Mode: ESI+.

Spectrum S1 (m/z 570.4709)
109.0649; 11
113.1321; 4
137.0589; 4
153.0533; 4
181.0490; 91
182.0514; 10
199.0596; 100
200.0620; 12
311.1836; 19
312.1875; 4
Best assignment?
Ion C33H64NO6+, likely [M+NH4]+ of C33H60O6; structure open. Estimated probability 0.83. tR 17.1 min.
Peaks: 311.1836 = C17H27O5+; 199.0596 = C9H11O5+; 181.0490 = C9H9O4+; 109.0649 = C7H9O+
Structure candidates for C33H60O6 [M+NH4]+, most likely first: tris(2-ethylhexyl) cyclohexane-1,2,4-tricarboxylate, CCCCC(CC)COC(=O)C1CCC(C(=O)OCC(CC)CCCC)C(C(=O)OCC(CC)CCCC)C1, p=0.16; tris(2-ethylhexyl) cyclohexane-1,2,3-tricarboxylate, CCCCC(CC)COC(=O)C1CCCC(C(=O)OCC(CC)CCCC)C1C(=O)OCC(CC)CCCC, p=0.09; tris(2-ethylhexyl) cyclohexane-1,3,5-tricarboxylate, CCCCC(CC)COC(=O)C1CC(C(=O)OCC(CC)CCCC)CC(C(=O)OCC(CC)CCCC)C1, p=0.07; trioctyl cyclohexane-1,3,5-tricarboxylate, CCCCCCCCOC(=O)C1CC(C(=O)OCCCCCCCC)CC(C(=O)OCCCCCCCC)C1, p=0.06; tris(6-methylheptyl) cyclohexane-1,2,3-tricarboxylate, CC(C)CCCCCOC(=O)C1CCCC(C(=O)OCCCCCC(C)C)C1C(=O)OCCCCCC(C)C, p=0.05; none of these, p=0.57

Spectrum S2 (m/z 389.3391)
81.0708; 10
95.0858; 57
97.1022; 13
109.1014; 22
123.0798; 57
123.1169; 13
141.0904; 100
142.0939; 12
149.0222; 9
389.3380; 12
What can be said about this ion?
Tentative composition C26H45O2+. This ion alone may not settle the call. Estimated probability 0.73. tR 16.3 min.
Peaks: 389.3380 = precursor; 141.0904 = C8H13O2+; 123.1169 = C9H15+; 123.0798 = C8H11O+; 109.1014 = C8H13+; 97.1022 = C7H13+; 95.0858 = C7H11+; 81.0708 = C6H9+

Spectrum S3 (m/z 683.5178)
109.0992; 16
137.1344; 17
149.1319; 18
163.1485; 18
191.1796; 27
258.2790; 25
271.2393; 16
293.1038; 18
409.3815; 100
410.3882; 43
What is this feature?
Small ions: 163.1485 C12H19+. No formula scored well. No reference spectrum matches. tR 16.4 min.

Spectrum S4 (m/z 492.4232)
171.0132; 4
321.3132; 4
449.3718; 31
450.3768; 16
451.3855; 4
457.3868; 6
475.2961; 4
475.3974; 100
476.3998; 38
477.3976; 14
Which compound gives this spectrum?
Mass differences fit NH3 to 475.3974. Candidate ion formulas, none certain: C34H54NO+, score 0.57; C31H58NOS+, score 0.15. If C34H54NO+: main product ions: 475.3974 C34H51O+, 457.3868 C34H49+, 449.3718 C32H49O+, 321.3132 C22H41O+. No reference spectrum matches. tR 16.2 min.

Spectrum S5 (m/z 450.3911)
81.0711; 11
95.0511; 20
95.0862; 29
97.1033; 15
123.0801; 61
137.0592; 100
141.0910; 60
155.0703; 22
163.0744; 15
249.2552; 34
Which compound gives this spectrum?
Tentative composition C28H52NO3+. A better scan would help confirm this. Estimated probability 0.80. tR 16.4 min.
Peaks: 249.2552 = C18H33+; 163.0744 = C10H11O2+; 155.0703 = C8H11O3+; 141.0910 = C8H13O2+; 137.0592 = C8H9O2+; 123.0801 = C8H11O+; 95.0862 = C7H11+; 81.0711 = C6H9+

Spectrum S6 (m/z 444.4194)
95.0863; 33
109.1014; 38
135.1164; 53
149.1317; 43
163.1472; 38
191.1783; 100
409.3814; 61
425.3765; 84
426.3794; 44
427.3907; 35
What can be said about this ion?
Ion C30H54NO+, likely [M+NH4]+ of C30H50O; structure open. Estimated probability 0.78. tR 16.8 min.
Peaks: 427.3907 = C30H51O+ (NH3 lost); 409.3814 = C30H49+ (H2O + NH3 lost); 191.1783 = C14H23+; 163.1472 = C12H19+; 149.1317 = C11H17+; 135.1164 = C10H15+; 109.1014 = C8H13+; 95.0863 = C7H11+

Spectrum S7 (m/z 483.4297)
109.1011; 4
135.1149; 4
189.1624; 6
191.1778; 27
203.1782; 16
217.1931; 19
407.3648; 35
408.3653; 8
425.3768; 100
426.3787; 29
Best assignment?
Tentative composition C32H55N2O+. Estimated probability 0.55. tR 16.5 min.
Peaks: 425.3768 = C30H49O+ (C2H6N2 lost); 407.3648 = C30H47+ (C2H8N2O lost); 217.1931 = C16H25+; 203.1782 = C15H23+; 191.1778 = C14H23+; 189.1624 = C14H21+; 135.1149 = C10H15+; 109.1011 = C8H13+

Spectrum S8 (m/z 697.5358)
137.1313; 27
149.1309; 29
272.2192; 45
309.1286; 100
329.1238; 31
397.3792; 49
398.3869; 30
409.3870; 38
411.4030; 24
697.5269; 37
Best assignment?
Tentative composition C39H73N2O8+. This ion alone may not settle the call. Estimated probability 0.63. tR 16.9 min.
Peaks: 697.5269 = precursor; 329.1238 = C15H21O8+; 272.2192 = C15H30NO3+; 149.1309 = C11H17+; 137.1313 = C10H17+

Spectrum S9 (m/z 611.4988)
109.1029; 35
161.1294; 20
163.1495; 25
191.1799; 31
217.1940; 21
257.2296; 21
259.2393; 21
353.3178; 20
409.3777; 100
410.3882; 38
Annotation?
Tentative composition C35H67N2O6+. This ion alone may not settle the call. Estimated probability 0.81. tR 17.1 min.
Peaks: 409.3777 = C25H49N2O2+; 353.3178 = C21H41N2O2+; 217.1940 = C16H25+; 191.1799 = C14H23+; 163.1495 = C12H19+; 161.1294 = C7H17N2O2+; 109.1029 = C8H13+

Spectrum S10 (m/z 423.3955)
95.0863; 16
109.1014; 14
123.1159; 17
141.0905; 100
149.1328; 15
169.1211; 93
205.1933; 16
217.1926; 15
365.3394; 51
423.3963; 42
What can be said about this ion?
Tentative composition C31H51+. A better scan would help confirm this. Some main peaks are unassigned, so the spectrum may be mixed. tR 17.1 min.

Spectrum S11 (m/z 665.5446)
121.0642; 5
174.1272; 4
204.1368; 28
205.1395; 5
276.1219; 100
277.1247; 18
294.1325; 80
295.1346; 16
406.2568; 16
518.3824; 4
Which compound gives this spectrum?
Tentative composition C39H73N2O6+. Estimated probability 0.51. tR 17.2 min.
Peaks: 294.1325 = C15H20NO5+; 276.1219 = C15H18NO4+; 204.1368 = C13H18NO+; 174.1272 = C12H16N+; 121.0642 = C8H9O+

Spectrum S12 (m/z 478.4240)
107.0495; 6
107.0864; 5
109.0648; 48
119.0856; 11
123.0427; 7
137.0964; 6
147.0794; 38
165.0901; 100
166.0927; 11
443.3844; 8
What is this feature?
Tentative composition C30H56NO3+. Estimated probability 0.78. tR 17.1 min.
Peaks: 443.3844 = C30H51O2+ (H2O + NH3 lost); 165.0901 = C10H13O2+; 147.0794 = C10H11O+; 137.0964 = C9H13O+; 123.0427 = C7H7O2+; 119.0856 = C9H11+; 109.0648 = C7H9O+; 107.0864 = C8H11+; 107.0495 = C7H7O+

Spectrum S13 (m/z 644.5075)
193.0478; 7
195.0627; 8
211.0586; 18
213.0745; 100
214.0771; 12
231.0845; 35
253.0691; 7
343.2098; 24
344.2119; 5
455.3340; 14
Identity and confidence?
Ion C36H70NO8+, likely [M+NH4]+ of C36H66O8; structure open. Estimated probability 0.73. tR 16.5 min.
Peaks: 455.3340 = C26H47O6+; 343.2098 = C18H31O6+; 253.0691 = C12H13O6+; 231.0845 = C10H15O6+; 213.0745 = C10H13O5+; 211.0586 = C10H11O5+; 195.0627 = C10H11O4+; 193.0478 = C10H9O4+

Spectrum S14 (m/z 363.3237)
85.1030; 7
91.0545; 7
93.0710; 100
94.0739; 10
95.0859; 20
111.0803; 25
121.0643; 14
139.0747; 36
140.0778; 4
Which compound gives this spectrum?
Candidate ion formulas, none certain: C24H43O2+, score 0.89. If C24H43O2+: assigned ions: 139.0747 C8H11O2+, 121.0643 C8H9O+, 111.0803 C7H11O+, 95.0859 C7H11+, 93.0710 C7H9+, 91.0545 C7H7+. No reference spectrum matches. tR 16.3 min.

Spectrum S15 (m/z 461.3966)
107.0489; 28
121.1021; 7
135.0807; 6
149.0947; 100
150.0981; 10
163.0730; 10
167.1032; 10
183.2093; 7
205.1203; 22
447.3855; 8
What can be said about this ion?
Ion C30H53O3+, likely [M+H]+ of C30H52O3; structure open. Estimated probability 0.71. tR 16.9 min.
Peaks: 447.3855 = C29H51O3+ (CH2 lost); 205.1203 = C13H17O2+; 183.2093 = C13H27+; 149.0947 = C10H13O+; 135.0807 = C9H11O+; 121.1021 = C9H13+; 107.0489 = C7H7O+

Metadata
Organism: Euphorbia milii
Acquired on: Maxis II q-TOF
Preparation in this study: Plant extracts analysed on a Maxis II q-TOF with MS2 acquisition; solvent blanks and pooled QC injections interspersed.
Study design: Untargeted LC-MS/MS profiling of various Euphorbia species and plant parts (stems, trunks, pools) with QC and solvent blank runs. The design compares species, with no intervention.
Material: stem
Dataset: Various plant parts
Keywords: Euphorbia, LC-MS
